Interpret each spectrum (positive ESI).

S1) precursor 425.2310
mz: 83.0550, int: 6; mz: 85.0288, int: 26 [C4H5O2+]; mz: 105.0669, int: 7; mz: 133.0654, int: 100 [C9H9O+]; mz: 133.0862, int: 4; mz: 135.0818, int: 17 [C9H11O+]; mz: 141.0906, int: 7 [C8H13O2+]; mz: 151.0735, int: 12; mz: 159.1157, int: 6; mz: 177.1228, int: 6; mz: 184.0733, int: 9; mz: 187.1143, int: 12; mz: 233.1126, int: 5; mz: 242.1443, int: 2; mz: 249.1214, int: 27; mz: 291.1571, int: 55 [C17H23O4+]; mz: 291.1786, int: 3; mz: 337.1755, int: 12
-> Tentative composition C26H33O5+. This scan alone may not settle the call. Observed at 1.3 min.

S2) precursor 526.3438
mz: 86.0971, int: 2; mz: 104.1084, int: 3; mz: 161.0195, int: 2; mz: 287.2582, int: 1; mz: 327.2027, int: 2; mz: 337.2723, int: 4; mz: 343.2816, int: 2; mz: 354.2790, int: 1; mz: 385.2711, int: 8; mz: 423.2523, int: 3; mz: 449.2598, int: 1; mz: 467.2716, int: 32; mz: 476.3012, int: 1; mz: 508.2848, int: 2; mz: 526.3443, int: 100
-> Neutral losses: C3H9N to 467.2716. Fragments with one fitting formula: 104.1084 C5H14NO+, 86.0971 C5H12N+. Formula: undetermined. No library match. Observed at 1.3 min.

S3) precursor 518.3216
mz: 86.0974, int: 1; mz: 146.9817, int: 10 [C2H5NaO4P+]; mz: 313.2737, int: 15 [C19H37O3+]; mz: 459.2473, int: 39 [C21H41NaO7P+ (C3H9N lost)]; mz: 518.3208, int: 100 [C24H50NNaO7P+ precursor]
-> Tentatively the lipid LPC 16:0 (C24H50NO7P, [M+Na]+). Observed at 1.5 min.

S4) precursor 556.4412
mz: 89.0609, int: 7 [C4H9O2+]; mz: 133.0861, int: 12 [C6H13O3+]; mz: 177.1115, int: 8 [C8H17O4+]; mz: 221.1384, int: 2 [C10H21O5+]; mz: 265.1626, int: 1; mz: 283.1756, int: 2; mz: 327.2013, int: 2 [C14H31O8+]; mz: 371.2278, int: 49 [C16H35O9+]; mz: 497.3430, int: 1; mz: 498.3456, int: 6; mz: 526.3036, int: 2; mz: 539.4123, int: 9 [C28H59O9+ (NH3 lost)]; mz: 556.4401, int: 100 [C28H62NO9+ precursor]
-> [M+NH4]+ of C28H58O9; probably Octaethylene glycol monododecyl ether, CCCCCCCCCCCCOCCOCCOCCOCCOCCOCCOCCOCCO or a near isomer. Class: Organooxygen compounds. Observed at 1.6 min.
Chance of each structure for C28H58O9 [M+NH4]+: Octaethylene glycol monododecyl ether, CCCCCCCCCCCCOCCOCCOCCOCCOCCOCCOCCOCCO (0.71); something else (0.29)

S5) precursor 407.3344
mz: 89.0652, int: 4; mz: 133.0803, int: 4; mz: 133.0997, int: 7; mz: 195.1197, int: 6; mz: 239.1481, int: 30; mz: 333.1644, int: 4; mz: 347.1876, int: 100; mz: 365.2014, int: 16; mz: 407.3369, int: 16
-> Tentative composition C22H47O6+. This scan alone may not settle the call. Some main peaks are unassigned, so the spectrum may be mixed. Observed at 1.8 min.

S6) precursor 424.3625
mz: 89.0609, int: 14; mz: 133.0861, int: 24; mz: 151.0976, int: 3; mz: 177.1129, int: 6; mz: 195.1225, int: 3; mz: 239.1497, int: 100 [C10H23O6+]; mz: 407.3373, int: 46 [C22H47O6+ (NH3 lost)]; mz: 424.3633, int: 66 [C22H50NO6+ precursor]
-> [M+NH4]+ of C22H46O6; probably Laureth-5, CCCCCCCCCCCCOCCOCCOCCOCCOCCO or a near isomer. Class: Organooxygen compounds. Observed at 1.8 min.
Chance of each structure for C22H46O6 [M+NH4]+: Laureth-5, CCCCCCCCCCCCOCCOCCOCCOCCOCCO (0.78); CCCCCCCCCCC(C)OCCOCCOCCOCCOCCO (0.04); something else (0.18)

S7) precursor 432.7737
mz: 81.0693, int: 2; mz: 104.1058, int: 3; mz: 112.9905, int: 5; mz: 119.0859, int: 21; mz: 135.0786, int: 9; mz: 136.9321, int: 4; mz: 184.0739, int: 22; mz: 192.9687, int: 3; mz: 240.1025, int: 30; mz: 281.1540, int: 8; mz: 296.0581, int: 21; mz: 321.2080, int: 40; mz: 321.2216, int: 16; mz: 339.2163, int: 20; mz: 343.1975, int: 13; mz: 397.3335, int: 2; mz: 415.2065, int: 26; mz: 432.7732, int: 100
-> Fragments with one fitting formula: 119.0859 C9H11+, 104.1058 C5H14NO+. Formula: undetermined. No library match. Observed at 1.8 min.

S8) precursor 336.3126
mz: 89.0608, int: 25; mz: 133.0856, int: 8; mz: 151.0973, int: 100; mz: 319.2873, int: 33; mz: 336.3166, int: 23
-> Neutral losses: NH3 to 319.2873. Fragments with one fitting formula: 89.0608 C4H9O2+. Commonly read as 89.0608 (polyethylene glycol unit), though other structures fit. Formula: undetermined. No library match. Observed at 1.9 min.

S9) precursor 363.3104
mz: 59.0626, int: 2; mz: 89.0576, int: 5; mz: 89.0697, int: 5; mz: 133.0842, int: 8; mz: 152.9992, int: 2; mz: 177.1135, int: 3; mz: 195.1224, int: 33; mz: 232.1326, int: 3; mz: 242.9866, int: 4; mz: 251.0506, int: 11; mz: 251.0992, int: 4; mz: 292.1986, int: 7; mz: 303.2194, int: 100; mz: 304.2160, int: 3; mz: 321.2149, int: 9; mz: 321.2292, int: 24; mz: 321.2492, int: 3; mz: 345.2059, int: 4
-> Ion formula C20H43O5+; adduct and structure open. This scan alone may not settle the call. Some main peaks are unassigned, so the spectrum may be mixed. Observed at 1.9 min.

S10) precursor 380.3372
mz: 89.0602, int: 18; mz: 133.0857, int: 20; mz: 151.0960, int: 3; mz: 177.1114, int: 6; mz: 195.1222, int: 100 [C8H19O5+]; mz: 251.0458, int: 4; mz: 319.1977, int: 4; mz: 320.1971, int: 24; mz: 338.2086, int: 6; mz: 363.3112, int: 73 [C20H43O5+ (NH3 lost)]; mz: 380.3369, int: 32 [C20H46NO5+ precursor]
-> [M+NH4]+ of C20H42O5; probably 3,6,9,12-Tetraoxatetracosan-1-ol, CCCCCCCCCCCCOCCOCCOCCOCCO or a near isomer. Class: Organooxygen compounds. Observed at 1.9 min.
Chance of each structure for C20H42O5 [M+NH4]+: 3,6,9,12-Tetraoxatetracosan-1-ol, CCCCCCCCCCCCOCCOCCOCCOCCO (0.78); 2-[2-[2-[2-(3-methylundecoxy)ethoxy]ethoxy]ethoxy]ethanol, CCCCCCCCC(C)CCOCCOCCOCCOCCO (0.04); something else (0.18)

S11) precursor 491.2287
mz: 117.0110, int: 4; mz: 147.0194, int: 4; mz: 165.0320, int: 9 [C5H10O4P+]; mz: 183.0404, int: 12; mz: 229.0017, int: 30 [C5H11O6P2+]; mz: 361.0987, int: 3; mz: 379.1063, int: 6 [C15H25O7P2+]; mz: 435.1676, int: 100 [C19H33O7P2+ (C4H8 lost)]; mz: 491.2342, int: 21 [C23H41O7P2+ precursor]
-> Tentative composition C23H41O7P2+. Class: Benzene and substituted derivatives. Observed at 1.9 min.

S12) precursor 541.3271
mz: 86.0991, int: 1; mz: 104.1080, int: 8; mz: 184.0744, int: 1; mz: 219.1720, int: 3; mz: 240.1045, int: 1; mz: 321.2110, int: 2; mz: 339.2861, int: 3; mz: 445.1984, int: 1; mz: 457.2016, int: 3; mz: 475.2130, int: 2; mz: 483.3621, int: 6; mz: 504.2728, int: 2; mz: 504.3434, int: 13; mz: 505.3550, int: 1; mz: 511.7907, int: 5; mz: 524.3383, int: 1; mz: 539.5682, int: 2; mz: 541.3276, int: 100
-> Neutral losses: HCl to 505.3550. Fragments with one fitting formula: 104.1080 C5H14NO+. Commonly read as 104.1080 (choline), though other structures fit. Formula: undetermined. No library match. Observed at 1.9 min.

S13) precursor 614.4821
mz: 89.0608, int: 4 [C4H9O2+]; mz: 133.0862, int: 10 [C6H13O3+]; mz: 177.1118, int: 6 [C8H17O4+]; mz: 221.1396, int: 2 [C10H21O5+]; mz: 265.1650, int: 1; mz: 309.1902, int: 1; mz: 327.2035, int: 1; mz: 371.2281, int: 2 [C16H35O9+]; mz: 415.2546, int: 41 [C18H39O10+]; mz: 597.4565, int: 6 [C31H65O10+ (NH3 lost)]; mz: 612.5140, int: 1; mz: 614.4836, int: 100 [C31H68NO10+ precursor]
-> Ion C31H68NO10+, likely [M+NH4]+ of C31H64O10; structure open. Observed at 1.9 min.
Chance of each structure for C31H64O10 [M+NH4]+: CCCCCCCCCCCCCOCCOCCOCCOCCOCCOCCOCCOCCOCCO (0.05); CCCCCCCC(CCCCC)OCCOCCOCCOCCOCCOCCOCCOCCOCCO (0.05); CCCCCCCCCCCC(C)OCCOCCOCCOCCOCCOCCOCCOCCOCCO (in silico) (0.03); something else (0.87)

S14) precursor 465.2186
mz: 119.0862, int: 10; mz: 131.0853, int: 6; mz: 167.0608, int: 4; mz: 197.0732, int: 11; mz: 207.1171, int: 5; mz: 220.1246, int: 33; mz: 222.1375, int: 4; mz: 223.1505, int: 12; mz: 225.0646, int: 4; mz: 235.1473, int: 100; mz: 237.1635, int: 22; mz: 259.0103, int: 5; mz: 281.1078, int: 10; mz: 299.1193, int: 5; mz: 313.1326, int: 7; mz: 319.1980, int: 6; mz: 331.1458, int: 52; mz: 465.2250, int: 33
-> Fragments with one fitting formula: 119.0862 C9H11+. Ranked ion formulas (unconfirmed): C27H33N2O3S+, score 0.14. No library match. Observed at 1.9 min.

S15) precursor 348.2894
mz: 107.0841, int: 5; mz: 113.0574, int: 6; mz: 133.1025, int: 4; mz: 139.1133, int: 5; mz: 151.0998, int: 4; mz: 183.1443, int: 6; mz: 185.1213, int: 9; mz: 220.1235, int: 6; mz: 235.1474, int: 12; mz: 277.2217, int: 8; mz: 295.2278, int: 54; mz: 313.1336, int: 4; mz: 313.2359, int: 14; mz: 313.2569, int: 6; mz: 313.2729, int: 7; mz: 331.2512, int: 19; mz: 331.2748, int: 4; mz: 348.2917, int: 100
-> Tentative composition C22H38NO2+. This scan alone may not settle the call. Observed at 2.0 min.

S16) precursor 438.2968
mz: 84.0810, int: 1; mz: 89.0610, int: 5; mz: 133.0857, int: 8; mz: 151.1006, int: 1; mz: 155.0078, int: 1; mz: 177.1118, int: 1; mz: 195.1194, int: 1; mz: 239.1497, int: 33; mz: 266.2841, int: 32 [C18H36N+]; mz: 284.2949, int: 16 [C18H38NO+]; mz: 364.2646, int: 4 [C18H39NO4P+ (C3H6O2 lost)]; mz: 395.2579, int: 3 [C19H40O6P+ (C2H5N lost)]; mz: 420.2843, int: 13; mz: 421.3538, int: 14; mz: 438.2966, int: 100 [C21H45NO6P+ precursor]
-> Tentative composition C21H45NO6P+. Observed at 2.0 min.

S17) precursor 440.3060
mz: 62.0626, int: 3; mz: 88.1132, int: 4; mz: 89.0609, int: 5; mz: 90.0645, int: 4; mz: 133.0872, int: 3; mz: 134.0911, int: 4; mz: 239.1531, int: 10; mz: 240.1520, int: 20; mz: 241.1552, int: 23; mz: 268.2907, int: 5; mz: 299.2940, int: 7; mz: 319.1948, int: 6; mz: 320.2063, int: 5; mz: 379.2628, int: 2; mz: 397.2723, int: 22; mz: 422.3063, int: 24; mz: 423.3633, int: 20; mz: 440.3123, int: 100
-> Fragments with one fitting formula: 89.0609 C4H9O2+, 88.1132 C5H14N+. Commonly read as 89.0609 (polyethylene glycol unit), though other structures fit. Formula: undetermined. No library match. Observed at 2.1 min.

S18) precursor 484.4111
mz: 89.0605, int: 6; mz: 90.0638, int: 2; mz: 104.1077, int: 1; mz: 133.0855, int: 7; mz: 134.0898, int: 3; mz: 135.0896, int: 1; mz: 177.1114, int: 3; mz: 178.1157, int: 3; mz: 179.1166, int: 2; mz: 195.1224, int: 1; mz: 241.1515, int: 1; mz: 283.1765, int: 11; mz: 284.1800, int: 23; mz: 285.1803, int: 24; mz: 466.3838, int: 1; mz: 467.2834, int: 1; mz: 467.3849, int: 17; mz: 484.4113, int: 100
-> Neutral losses: NH3 to 467.3849. Fragments with one fitting formula: 89.0605 C4H9O2+. Commonly read as 89.0605 (polyethylene glycol unit), though other structures fit. Formula: undetermined. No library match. Observed at 2.1 min.

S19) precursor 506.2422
mz: 147.0209, int: 7 [C5H8O3P+]; mz: 215.1438, int: 3; mz: 223.0524, int: 6 [C11H12O3P+]; mz: 241.0632, int: 2; mz: 271.2064, int: 5 [C19H27O+]; mz: 279.1152, int: 9; mz: 321.0301, int: 35 [C11H15O7P2+]; mz: 335.1781, int: 15; mz: 377.0927, int: 86 [C15H23O7P2+]; mz: 433.1552, int: 100 [C19H31O7P2+ (C4H11N lost)]; mz: 451.1651, int: 2; mz: 489.2176, int: 60 [C23H39O7P2+ (NH3 lost)]; mz: 506.2446, int: 16 [C23H42NO7P2+ precursor]
-> Ion C23H42NO7P2+, likely [M+NH4]+ of C23H38O7P2; structure open. Observed at 2.1 min.
Chance of each structure for C23H38O7P2 [M+NH4]+: CC(C)(C)c1cc(C(C)(C)C)c(OP2OCC3(CO2)COP(=O)(O)OC3)c(C(C)(C)C)c1 (in silico) (0.18); something else (0.82)

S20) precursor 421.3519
mz: 89.0609, int: 30; mz: 133.0860, int: 25; mz: 133.0932, int: 6; mz: 177.1128, int: 20; mz: 239.1483, int: 100 [C10H23O6+]; mz: 256.9962, int: 20; mz: 257.0109, int: 4; mz: 275.0136, int: 38; mz: 287.1498, int: 6; mz: 361.0617, int: 5; mz: 361.1811, int: 19; mz: 361.2347, int: 36; mz: 421.3566, int: 72 [C23H49O6+ precursor]
-> Ion C23H49O6+, likely [M+H]+ of C23H48O6; structure open. Class: Organooxygen compounds. Observed at 2.2 min.
Chance of each structure for C23H48O6 [M+H]+: 2-[2-[2-[2-(2-tridecoxyethoxy)ethoxy]ethoxy]ethoxy]ethanol, CCCCCCCCCCCCCOCCOCCOCCOCCOCCO (0.08); CCCCCCCCCCCC(C)OCCOCCOCCOCCOCCO (in silico) (0.04); something else (0.88)

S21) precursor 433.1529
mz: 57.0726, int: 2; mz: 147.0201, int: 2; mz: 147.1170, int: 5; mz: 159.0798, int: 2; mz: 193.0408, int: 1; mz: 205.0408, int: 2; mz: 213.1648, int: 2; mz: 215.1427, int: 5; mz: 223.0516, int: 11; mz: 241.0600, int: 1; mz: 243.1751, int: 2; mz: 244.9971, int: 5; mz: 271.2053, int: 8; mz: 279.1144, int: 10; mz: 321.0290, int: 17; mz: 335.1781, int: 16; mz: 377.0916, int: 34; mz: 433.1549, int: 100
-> Neutral losses: C4H8 to 377.0916, H3PO4 to 335.1781. Formula: undetermined. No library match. Observed at 2.2 min.

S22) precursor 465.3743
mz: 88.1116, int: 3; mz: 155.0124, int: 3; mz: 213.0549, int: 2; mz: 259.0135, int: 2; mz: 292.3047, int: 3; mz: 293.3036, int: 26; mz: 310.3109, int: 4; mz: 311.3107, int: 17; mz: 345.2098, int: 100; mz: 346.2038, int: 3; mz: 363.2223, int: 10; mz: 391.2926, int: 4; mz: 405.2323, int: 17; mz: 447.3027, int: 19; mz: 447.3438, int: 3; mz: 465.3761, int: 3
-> Tentative composition C25H53O7+. Another ion of the same compound would help confirm this. Some main peaks are unassigned, so the spectrum may be mixed. Observed at 2.2 min.

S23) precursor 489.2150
mz: 147.0202, int: 13 [C5H8O3P+]; mz: 175.0163, int: 3; mz: 241.0634, int: 3; mz: 244.9988, int: 3; mz: 321.0291, int: 38 [C11H15O7P2+]; mz: 377.0917, int: 100 [C15H23O7P2+]; mz: 433.1539, int: 91 [C19H31O7P2+ (C4H8 lost)]; mz: 489.2170, int: 63 [C23H39O7P2+ precursor]
-> Tentative composition C23H39O7P2+. Another ion of the same compound would help confirm this. Observed at 2.2 min.

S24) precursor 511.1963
mz: 104.1077, int: 4; mz: 105.1120, int: 1; mz: 184.0737, int: 15; mz: 185.0758, int: 4; mz: 328.2938, int: 2; mz: 455.1347, int: 53 [C19H30NaO7P2+ (C4H8 lost)]; mz: 473.1479, int: 4; mz: 493.3465, int: 6; mz: 509.5954, int: 1; mz: 511.1983, int: 100 [C23H38NaO7P2+ precursor]
-> Ion C23H38NaO7P2+, likely [M+Na]+ of C23H38O7P2; structure open. Another ion of the same compound would help confirm this. Observed at 2.2 min.

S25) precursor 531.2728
mz: 119.0862, int: 76 [C9H11+]; mz: 133.0648, int: 14 [C9H9O+]; mz: 235.1489, int: 4 [C18H19+]; mz: 243.1017, int: 2; mz: 261.1125, int: 2; mz: 263.1282, int: 6 [C15H19O4+]; mz: 279.1249, int: 2; mz: 307.1176, int: 6 [C16H19O6+]; mz: 397.2013, int: 11 [C24H29O5+]; mz: 411.1804, int: 10 [C24H27O6+]; mz: 472.3009, int: 6; mz: 531.2743, int: 100 [C33H39O6+ precursor]
-> Tentative composition C33H39O6+. Another ion of the same compound would help confirm this. Observed at 2.2 min.

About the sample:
Sample origin: Rattus norvegicus
Method: reversed phase LC-QTOF
Treatment: caloric restriction 40%
Genotype: high capacity runner
Material: plasma
Feeding state: Fast
Time: 52 weeks of diet
Data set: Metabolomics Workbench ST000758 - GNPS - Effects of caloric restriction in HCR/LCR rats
